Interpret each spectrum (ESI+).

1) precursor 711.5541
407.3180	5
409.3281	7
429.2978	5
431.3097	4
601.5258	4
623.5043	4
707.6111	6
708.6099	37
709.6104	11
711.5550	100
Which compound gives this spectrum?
The ion is C43H76NaO6+. A better scan would help confirm this. Retention time: 11.1 min.

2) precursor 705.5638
155.0694	9 (C8H11O3+)
356.2891	7
407.3178	7 (C25H43O4+)
409.3296	12
449.3218	12 (C25H46NaO5+)
551.5053	18 (C35H67O4+)
573.4872	17 (C35H66NaO4+)
601.5292	7
703.5395	11
705.5646	100 (C41H78NaO7+ (precursor))
Best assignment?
Tentative composition C41H78NaO7+. Retention time: 11.2 min.

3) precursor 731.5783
155.0697	8 (C8H11O3+)
381.2993	7
449.3240	9
577.5172	11
589.5254	5
599.5013	14 (C37H68NaO4+)
647.5275	6 (C40H71O6+ (loss of C3H9NaO))
731.5800	100 (C43H80NaO7+ (precursor))
Best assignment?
Tentative composition C43H80NaO7+. Retention time: 11.2 min.

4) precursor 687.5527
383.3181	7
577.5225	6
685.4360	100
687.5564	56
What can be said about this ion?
The ion is C41H76NaO6+. A better scan would help confirm this. Retention time: 12.8 min.

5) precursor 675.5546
383.3154	6
397.3292	16
411.3485	6 (C25H47O4+)
419.3049	7
433.3244	7
537.4899	8 (C34H65O4+)
538.4873	6
559.4733	7
673.5381	10
675.5548	100 (C40H76NaO6+ (precursor))
Annotation?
Tentative composition C40H76NaO6+. Retention time: 12.9 min.

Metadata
Source given for the study: food metagenome
Instrument: maXis
Study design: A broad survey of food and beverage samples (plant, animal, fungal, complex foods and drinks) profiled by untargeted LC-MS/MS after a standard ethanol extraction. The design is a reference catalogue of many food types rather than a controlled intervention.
Sample: extract: ethanol-water (9:1); setting: liquid; method: C18 reverse phase UHPLC, ESI positive, Bruker maXis impact HD; material: beverage; food category: beverage_nonalcoholic
Project: GFOP - Food - Beverage - Data set 1
Repository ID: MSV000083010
